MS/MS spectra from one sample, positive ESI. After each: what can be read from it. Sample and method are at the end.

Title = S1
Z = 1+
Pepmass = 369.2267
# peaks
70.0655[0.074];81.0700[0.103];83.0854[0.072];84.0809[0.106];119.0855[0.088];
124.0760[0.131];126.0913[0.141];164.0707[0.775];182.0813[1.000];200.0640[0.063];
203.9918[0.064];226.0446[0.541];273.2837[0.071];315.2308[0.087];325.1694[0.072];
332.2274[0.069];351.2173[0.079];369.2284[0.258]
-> Small ions: 126.0913 C7H12NO+, 124.0760 C7H10NO+, 119.0855 C9H11+, 84.0809 C5H10N+, 83.0854 C6H11+, 81.0700 C6H9+, 70.0655 C4H8N+. No confident formula. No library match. Retention 168 s.

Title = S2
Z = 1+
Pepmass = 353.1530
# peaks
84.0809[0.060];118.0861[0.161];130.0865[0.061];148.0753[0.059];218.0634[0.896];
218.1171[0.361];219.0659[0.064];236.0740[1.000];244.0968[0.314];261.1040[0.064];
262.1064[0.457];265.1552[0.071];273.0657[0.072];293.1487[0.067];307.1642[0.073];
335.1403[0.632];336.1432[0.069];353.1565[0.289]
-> Small ions: 130.0865 C6H12NO2+, 118.0861 C5H12NO2+, 84.0809 C5H10N+. No confident formula. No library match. Retention 166 s.

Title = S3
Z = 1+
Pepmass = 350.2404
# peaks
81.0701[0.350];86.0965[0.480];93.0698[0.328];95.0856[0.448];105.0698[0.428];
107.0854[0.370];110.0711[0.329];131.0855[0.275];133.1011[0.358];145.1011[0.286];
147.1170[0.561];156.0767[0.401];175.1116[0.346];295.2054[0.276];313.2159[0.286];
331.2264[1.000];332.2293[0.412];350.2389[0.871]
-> Small ions: 156.0767 C6H10N3O2+, 147.1170 C11H15+, 145.1011 C11H13+, 133.1011 C10H13+, 131.0855 C10H11+, 110.0711 C5H8N3+, 107.0854 C8H11+, 105.0698 C8H9+, 95.0856 C7H11+, 93.0698 C7H9+, 86.0965 C5H12N+, 81.0701 C6H9+. No confident formula. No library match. Retention 170 s.

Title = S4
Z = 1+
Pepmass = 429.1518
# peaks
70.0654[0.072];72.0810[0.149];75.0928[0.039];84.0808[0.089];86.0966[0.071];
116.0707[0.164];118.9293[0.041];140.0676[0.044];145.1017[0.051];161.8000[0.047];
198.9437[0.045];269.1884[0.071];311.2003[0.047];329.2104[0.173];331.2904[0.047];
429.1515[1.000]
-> Small ions: 145.1017 C11H13+, 116.0707 C5H10NO2+, 86.0966 C5H12N+, 84.0808 C5H10N+, 72.0810 C4H10N+, 70.0654 C4H8N+. No confident formula. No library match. Retention 164 s.

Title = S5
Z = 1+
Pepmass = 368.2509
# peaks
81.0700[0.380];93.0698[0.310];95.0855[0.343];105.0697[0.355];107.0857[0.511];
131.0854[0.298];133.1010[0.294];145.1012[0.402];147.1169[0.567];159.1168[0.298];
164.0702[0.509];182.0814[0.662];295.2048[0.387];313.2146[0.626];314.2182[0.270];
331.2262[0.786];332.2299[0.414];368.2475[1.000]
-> Mass differences fit 2 H2O to 332.2299. Small ions: 159.1168 C12H15+, 147.1169 C11H15+, 145.1012 C11H13+, 133.1010 C10H13+, 131.0854 C10H11+, 107.0857 C8H11+, 105.0697 C8H9+, 95.0855 C7H11+, 93.0698 C7H9+, 81.0700 C6H9+. No confident formula. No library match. Retention 170 s.

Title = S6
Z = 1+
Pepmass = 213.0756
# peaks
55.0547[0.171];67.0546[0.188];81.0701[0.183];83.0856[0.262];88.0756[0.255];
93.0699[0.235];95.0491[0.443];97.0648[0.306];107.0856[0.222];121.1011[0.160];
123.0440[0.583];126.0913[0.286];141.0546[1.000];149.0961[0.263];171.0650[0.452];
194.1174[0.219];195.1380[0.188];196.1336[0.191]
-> Ion C10H13O5+, likely [M+H]+ of C10H12O5; structure open. Estimated probability 0.75. Retention 166 s.
Fragment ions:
- 55.0547 C4H7+
- 67.0546 C5H7+
- 81.0701 C6H9+
- 83.0856 C6H11+
- 93.0699 C7H9+
- 95.0491 C6H7O+
- 97.0648 C6H9O+
- 107.0856 C8H11+
- 123.0440 C7H7O2+ loss of C3H6O3
- 141.0546 C7H9O3+ loss of C3H4O2
- 171.0650 C8H11O4+ loss of C2H2O

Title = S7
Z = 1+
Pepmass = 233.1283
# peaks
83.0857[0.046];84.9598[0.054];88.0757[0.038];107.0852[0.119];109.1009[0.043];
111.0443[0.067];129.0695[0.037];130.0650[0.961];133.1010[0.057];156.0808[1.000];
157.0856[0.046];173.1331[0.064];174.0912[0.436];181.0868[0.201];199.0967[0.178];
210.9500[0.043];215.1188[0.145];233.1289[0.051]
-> Tentatively N-acetyl-l-tryptophanol, CC(=O)NC(CO)Cc1c[nH]c2ccccc12 (C13H16N2O2, [M+H]+). Class: Indoles and derivatives. Estimated probability 0.59. Retention 163 s.
Fragment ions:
- 83.0857 C6H11+
- 107.0852 C8H11+
- 109.1009 C8H13+
- 111.0443 C6H7O2+
- 130.0650 C9H8N+
- 133.1010 C10H13+
- 156.0808 C11H10N+ loss of C2H7NO2
- 174.0912 C11H12NO+ loss of C2H5NO
- 215.1188 C13H15N2O+ loss of H2O
- 233.1289 C13H17N2O2+ precursor
Possible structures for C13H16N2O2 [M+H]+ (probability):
- N-acetyl-l-tryptophanol, CC(=O)NC(CO)Cc1c[nH]c2ccccc12 59%
- other 41%

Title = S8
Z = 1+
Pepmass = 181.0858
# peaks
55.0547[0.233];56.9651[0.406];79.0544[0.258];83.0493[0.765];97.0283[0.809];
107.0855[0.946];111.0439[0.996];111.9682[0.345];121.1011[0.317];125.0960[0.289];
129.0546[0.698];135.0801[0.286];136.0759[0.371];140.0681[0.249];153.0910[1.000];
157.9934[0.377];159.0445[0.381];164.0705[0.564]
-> Ion formula probably C10H13O3+. Estimated probability 0.73. Retention 165 s.
Fragment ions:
- 55.0547 C4H7+
- 79.0544 C6H7+
- 83.0493 C5H7O+ loss of C5H6O2
- 97.0283 C5H5O2+ loss of C5H8O
- 107.0855 C8H11+ loss of C2H2O3
- 111.0439 C6H7O2+ loss of C4H6O
- 125.0960 C8H13O+ loss of C2O2
- 129.0546 C6H9O3+ loss of C4H4
- 135.0801 C9H11O+ loss of CH2O2
- 153.0910 C9H13O2+ loss of CO

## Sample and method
Sample origin: Rattus norvegicus
Acquired on: maXis
Study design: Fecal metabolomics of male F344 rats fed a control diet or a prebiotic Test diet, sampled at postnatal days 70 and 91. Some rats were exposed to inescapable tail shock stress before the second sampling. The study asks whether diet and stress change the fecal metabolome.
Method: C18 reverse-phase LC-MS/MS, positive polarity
Material: feces
Title: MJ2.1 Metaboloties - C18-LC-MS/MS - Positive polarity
